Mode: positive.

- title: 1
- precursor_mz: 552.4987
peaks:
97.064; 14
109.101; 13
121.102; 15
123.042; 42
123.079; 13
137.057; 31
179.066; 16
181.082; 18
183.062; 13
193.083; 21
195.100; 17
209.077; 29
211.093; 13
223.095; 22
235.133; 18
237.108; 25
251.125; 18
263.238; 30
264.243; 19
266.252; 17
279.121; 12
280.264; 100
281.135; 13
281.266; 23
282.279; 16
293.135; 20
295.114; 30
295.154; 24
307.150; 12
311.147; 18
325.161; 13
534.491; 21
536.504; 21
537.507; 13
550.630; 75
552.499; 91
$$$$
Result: Ion formula probably C34H66NO4+. RT 606 s.

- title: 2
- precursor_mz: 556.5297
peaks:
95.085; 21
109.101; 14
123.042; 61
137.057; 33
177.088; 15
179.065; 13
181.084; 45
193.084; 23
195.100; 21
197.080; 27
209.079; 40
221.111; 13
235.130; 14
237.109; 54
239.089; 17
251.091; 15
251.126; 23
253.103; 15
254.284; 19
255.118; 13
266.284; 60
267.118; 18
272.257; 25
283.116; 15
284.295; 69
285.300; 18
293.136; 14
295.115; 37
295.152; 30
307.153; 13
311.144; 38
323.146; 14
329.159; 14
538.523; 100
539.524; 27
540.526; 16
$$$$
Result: Composition C34H70NO4+; not identified further. Much of the strong signal is not assigned to this ion. RT 622 s.

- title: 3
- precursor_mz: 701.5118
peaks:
81.070; 4 "C6H9+"
93.069; 3
95.086; 8 "C7H11+"
109.101; 6 "C8H13+"
123.041; 7
123.081; 3
123.116; 6 "C9H15+"
135.117; 3
137.058; 4
151.148; 3
155.010; 3
181.082; 3
183.040; 10 "C5H12O5P+"
195.100; 4
197.078; 3
209.078; 4
211.093; 4
223.094; 4
237.109; 4
239.237; 7 "C16H31O+"
245.226; 3
255.119; 3
263.235; 7
295.152; 3
313.273; 9 "C19H37O3+"
323.144; 4
337.275; 3
341.159; 3
385.185; 4
575.503; 100 "C37H67O4+"
576.507; 45
577.514; 18
578.520; 5
601.513; 4
603.533; 6 "C39H71O4+"
604.537; 3
$$$$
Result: Tentatively CCCCCC=CCC=CCCCCCCCC(=O)OCC(COP(=O)(O)OCC)OC(=O)CCCCCCCCCCCCCCC or a related isomer (C39H73O8P, [M+H]+). Likely class: Glycerophospholipids. Confidence 0.53. RT 633 s.
Possible structures for C39H73O8P [M+H]+ (probability): 1-palmitoyl-2-linoleoyl-glycero-3-phosphoethanol, CCCCCC=CCC=CCCCCCCCC(=O)OC(COC(=O)CCCCCCCCCCCCCCC)COP(=O)(O)OCC: 30%; CCCCCC=CCC=CCCCCCCCC(=O)OCC(COP(=O)(O)OCC)OC(=O)CCCCCCCCCCCCCCC: 8%; CCCCCCCC=CCCCCCCCC(=O)OCC(COP(=O)(O)OCC)OC(=O)CCCCCCCC=CCCCCCCC: 5%; CCCCCCC=CCC=CCCCCCCCC(=O)OC(COC(=O)CCCCCCCCCCCCCC)COP(=O)(O)OCC: 4%; CCCC=CCCCCCCCC(=O)OCC(COP(=O)(O)OCC)OC(=O)CCCCCCCCCC=CCCCCCCCCC: 4%; not listed: 49%

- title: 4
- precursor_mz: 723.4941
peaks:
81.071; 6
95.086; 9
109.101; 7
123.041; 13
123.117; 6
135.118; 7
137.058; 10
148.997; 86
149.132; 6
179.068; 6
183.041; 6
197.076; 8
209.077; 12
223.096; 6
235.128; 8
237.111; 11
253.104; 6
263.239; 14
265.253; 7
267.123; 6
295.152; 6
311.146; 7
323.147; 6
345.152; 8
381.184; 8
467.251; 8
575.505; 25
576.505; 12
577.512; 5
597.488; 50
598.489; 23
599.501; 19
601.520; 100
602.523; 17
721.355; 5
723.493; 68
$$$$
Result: Ion formula probably C39H73NaO8P+. RT 637 s.

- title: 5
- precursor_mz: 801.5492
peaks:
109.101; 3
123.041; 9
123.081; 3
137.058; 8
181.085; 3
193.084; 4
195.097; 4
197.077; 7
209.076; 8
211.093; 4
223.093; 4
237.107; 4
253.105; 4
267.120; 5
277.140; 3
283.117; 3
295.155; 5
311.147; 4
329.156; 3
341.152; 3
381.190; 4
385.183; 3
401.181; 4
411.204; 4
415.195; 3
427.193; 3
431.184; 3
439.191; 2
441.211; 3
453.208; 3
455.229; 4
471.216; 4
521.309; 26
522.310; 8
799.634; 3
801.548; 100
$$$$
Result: Low-mass fragments fit 123.081 C8H11O+, 109.101 C8H13+. No confident formula. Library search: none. RT 641 s.

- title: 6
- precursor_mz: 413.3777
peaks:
67.054; 13 "C5H7+"
81.070; 22 "C6H9+"
93.070; 28 "C7H9+"
95.085; 51 "C7H11+"
105.071; 13
107.085; 56 "C8H11+"
109.066; 12 "C7H9O+"
109.101; 44 "C8H13+"
113.059; 16
121.100; 89 "C9H13+"
123.041; 28
123.080; 18 "C8H11O+"
123.117; 33 "C9H15+"
125.019; 14
133.101; 12 "C10H13+"
135.116; 85 "C10H15+"
137.132; 19 "C10H17+"
139.074; 14
147.115; 19
149.131; 100 "C11H17+"
161.132; 25 "C12H17+"
163.148; 43 "C12H19+"
173.131; 16 "C13H17+"
175.148; 28 "C13H19+"
177.164; 68 "C13H21+"
181.084; 19
189.162; 17
191.179; 25 "C14H23+"
193.081; 13
195.100; 17
205.195; 22 "C15H25+"
209.077; 46
223.093; 19
251.090; 14
267.122; 14
281.135; 12
$$$$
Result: C29H49O+; most likely C29H48O as [M+H]+. No structure assigned. Confidence 0.82. RT 647 s.

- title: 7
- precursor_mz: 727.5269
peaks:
95.085; 6 "C7H11+"
109.103; 4
121.102; 6 "C9H13+"
123.042; 11
123.117; 4 "C9H15+"
135.117; 6 "C10H15+"
137.056; 5
148.998; 22
149.132; 6 "C11H17+"
179.068; 5
183.042; 8 "C5H12O5P+"
193.083; 5
197.079; 5
209.081; 6
211.094; 5
223.095; 5
237.109; 7
245.228; 5
251.125; 4
263.238; 13 "C18H31O+"
265.253; 9 "C18H33O+"
295.150; 5
311.149; 4
337.276; 8
339.289; 6 "C21H39O3+"
367.170; 4
369.191; 4
576.508; 5
598.487; 12
599.496; 9
601.519; 100 "C39H69O4+"
602.523; 49
603.532; 10 "C39H71O4+"
724.497; 13
725.507; 7
725.607; 4
$$$$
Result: Tentatively CCCCCC=CCC=CCCCCCCCC(=O)OC(COC(=O)CCCCCCCC=CCCCCCCCC)COP(=O)(O)OCC or a related isomer (C41H75O8P, [M+H]+). Confidence 0.58. RT 653 s.
Possible structures for C41H75O8P [M+H]+ (probability): CCCCCC=CCC=CCCCCCCCC(=O)OC(COC(=O)CCCCCCCC=CCCCCCCCC)COP(=O)(O)OCC: 58%; CCCCCC=CCC=CCCCCCCCCCC(=O)OC(COC(=O)CCCCCCCC=CCCCCCC)COP(=O)(O)OCC: 4%; not listed: 38%

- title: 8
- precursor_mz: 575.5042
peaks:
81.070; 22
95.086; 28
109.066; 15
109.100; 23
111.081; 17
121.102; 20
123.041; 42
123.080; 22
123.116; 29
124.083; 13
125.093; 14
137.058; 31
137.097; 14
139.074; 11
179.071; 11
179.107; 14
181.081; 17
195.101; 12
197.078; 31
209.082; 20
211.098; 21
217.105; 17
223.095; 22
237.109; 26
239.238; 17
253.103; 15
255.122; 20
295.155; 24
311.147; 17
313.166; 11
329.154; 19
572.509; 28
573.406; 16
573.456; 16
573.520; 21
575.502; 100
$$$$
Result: Low-mass fragments fit 123.116 C9H15+, 123.080 C8H11O+, 121.102 C9H13+, 109.100 C8H13+, 81.070 C6H9+. No confident formula. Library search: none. RT 658 s.

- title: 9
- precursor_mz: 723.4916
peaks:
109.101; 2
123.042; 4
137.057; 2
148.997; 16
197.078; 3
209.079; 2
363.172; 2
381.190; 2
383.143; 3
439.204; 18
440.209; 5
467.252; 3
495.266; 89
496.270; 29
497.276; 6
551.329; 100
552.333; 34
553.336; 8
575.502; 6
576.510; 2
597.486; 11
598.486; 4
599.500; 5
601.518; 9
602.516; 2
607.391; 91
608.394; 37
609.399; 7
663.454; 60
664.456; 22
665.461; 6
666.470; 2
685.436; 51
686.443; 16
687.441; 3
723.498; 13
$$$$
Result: Composition C39H73NaO8P+; not identified further. Another ion of the same compound would help confirm this. Much of the strong signal is not assigned to this ion. RT 694 s.

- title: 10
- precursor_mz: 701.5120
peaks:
81.070; 5 "C6H9+"
95.085; 8 "C7H11+"
97.101; 3
109.101; 5 "C8H13+"
121.100; 3
123.042; 9
123.080; 4
123.117; 4 "C9H15+"
137.057; 4
137.133; 4 "C10H17+"
179.104; 3
181.082; 4
183.042; 11
193.084; 4
195.097; 5
197.078; 7
209.080; 9
223.095; 4
235.129; 3
237.111; 5
239.236; 8 "C16H31O+"
255.121; 6 "C13H19O5+"
263.236; 7 "C18H31O+"
267.118; 3
313.274; 8 "C19H37O3+"
323.144; 3
329.157; 6
337.272; 3
341.151; 3
381.189; 4
385.179; 3
397.180; 3
575.503; 100 "C37H67O4+"
576.507; 50
577.513; 13
699.576; 8
$$$$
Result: Tentatively CCCCCC=CCC=CCCCCCCCC(=O)OCC(COP(=O)(O)OCC)OC(=O)CCCCCCCCCCCCCCC or a related isomer (C39H73O8P, [M+H]+). Likely class: Glycerophospholipids. Confidence 0.53. RT 697 s.
Possible structures for C39H73O8P [M+H]+ (probability): 1-palmitoyl-2-linoleoyl-glycero-3-phosphoethanol, CCCCCC=CCC=CCCCCCCCC(=O)OC(COC(=O)CCCCCCCCCCCCCCC)COP(=O)(O)OCC: 30%; CCCCCC=CCC=CCCCCCCCC(=O)OCC(COP(=O)(O)OCC)OC(=O)CCCCCCCCCCCCCCC: 8%; CCCCCCCC=CCCCCCCCC(=O)OCC(COP(=O)(O)OCC)OC(=O)CCCCCCCC=CCCCCCCC: 5%; CCCCCCC=CCC=CCCCCCCCC(=O)OC(COC(=O)CCCCCCCCCCCCCC)COP(=O)(O)OCC: 4%; CCCC=CCCCCCCCC(=O)OCC(COP(=O)(O)OCC)OC(=O)CCCCCCCCCC=CCCCCCCCCC: 4%; not listed: 49%

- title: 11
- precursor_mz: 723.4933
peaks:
123.041; 23
137.057; 10 "C6H10NaO2+"
148.998; 100 "C2H7NaO4P+"
179.068; 6 "C8H12NaO3+"
181.082; 11
193.083; 9 "C9H14NaO3+"
195.098; 5 "C9H16NaO3+"
197.079; 10 "C8H14NaO4+"
209.078; 13
211.095; 6 "C11H15O4+"
221.114; 5 "C11H18NaO3+"
223.096; 7 "C12H15O4+"
237.110; 8
251.127; 7 "C14H19O4+"
253.106; 8 "C13H17O5+"
255.121; 7 "C11H20NaO5+"
265.108; 5
271.116; 9
295.151; 7 "C14H24NaO5+"
323.147; 8
329.155; 6
367.176; 7
369.189; 5
381.188; 6
385.184; 5
467.256; 9
495.270; 8
575.506; 24
576.502; 9
597.485; 50
598.489; 17
599.498; 9 "C37H68NaO4+"
601.518; 10 "C37H70NaO4+"
685.428; 9
721.374; 6
723.494; 53 "C39H73NaO8P+ precursor"
$$$$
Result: Tentatively CCCCCC=CCC=CCCCCCCCC(=O)OCC(COP(=O)(O)OCC)OC(=O)CCCCCCCCCCCCCCC or a related isomer (C39H73O8P, [M+Na]+). Confidence 0.51. RT 725 s.
Possible structures for C39H73O8P [M+Na]+ (probability): 1-palmitoyl-2-linoleoyl-glycero-3-phosphoethanol, CCCCCC=CCC=CCCCCCCCC(=O)OC(COC(=O)CCCCCCCCCCCCCCC)COP(=O)(O)OCC: 21%; CCCCCC=CCC=CCCCCCCCC(=O)OCC(COP(=O)(O)OCC)OC(=O)CCCCCCCCCCCCCCC: 7%; CCCCCC=CCC=CCCCCCCCCCC(=O)OC(COC(=O)CCCCCCCCCCCCC)COP(=O)(O)OCC: 6%; CCCCCC=CCCCCCCCC(=O)OCC(COP(=O)(O)OCC)OC(=O)CCCCCCCC=CCCCCCCCCC: 6%; not listed: 60%

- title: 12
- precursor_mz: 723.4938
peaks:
121.061; 6 "C6H10NaO+"
123.041; 14
137.058; 13 "C6H10NaO2+"
148.997; 100 "C2H7NaO4P+"
165.052; 6 "C7H10NaO3+"
179.067; 6 "C8H12NaO3+"
181.081; 7
193.083; 6 "C9H14NaO3+"
197.078; 17 "C8H14NaO4+"
209.079; 12
211.095; 13 "C9H16NaO4+"
237.108; 12
253.105; 8 "C11H18NaO5+"
255.120; 6 "C11H20NaO5+"
263.236; 6 "C18H31O+"
267.121; 6 "C12H20NaO5+"
271.113; 8
283.116; 7
311.147; 6
323.147; 7
339.141; 8
351.180; 6
379.171; 7
401.174; 6
421.219; 6
443.241; 6
467.258; 8
575.504; 27 "C37H67O4+"
576.504; 11
597.485; 63
598.491; 24
599.494; 17
601.513; 13 "C37H70NaO4+"
604.542; 7
721.477; 7
723.493; 83 "C39H73NaO8P+ precursor"
$$$$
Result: Likely 1-palmitoyl-2-linoleoyl-glycero-3-phosphoethanol, CCCCCC=CCC=CCCCCCCCC(=O)OC(COC(=O)CCCCCCCCCCCCCCC)COP(=O)(O)OCC or a close isomer (C39H73O8P, [M+Na]+). Likely class: Glycerophospholipids. Confidence 0.74. RT 788 s.
Possible structures for C39H73O8P [M+Na]+ (probability): 1-palmitoyl-2-linoleoyl-glycero-3-phosphoethanol, CCCCCC=CCC=CCCCCCCCC(=O)OC(COC(=O)CCCCCCCCCCCCCCC)COP(=O)(O)OCC: 23%; CCCCCC=CCC=CCCCCCCCC(=O)OC(COC(=O)C(C)CCCCCCCCCCCCC)COP(=O)(O)OCC: 8%; CCCCC=CCC=CCCCCCCCC(=O)OC(COC(=O)CCCCCCCCCCCCCCCC)COP(=O)(O)OCC: 7%; CCCC=CCC=CCCCCCCCC(=O)OC(COC(=O)CCCCCCCCCCCCCCCCC)COP(=O)(O)OCC: 6%; not listed: 56%

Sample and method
Study organism: Homo sapiens
MS platform: maXis
Run details: extract: ethanol; method: C18 RP-UHPLC, positive polarity, Bruker maXis Impact; material: white.onions
Study: CIAO C18-LC-MS/MS Positive Polarity
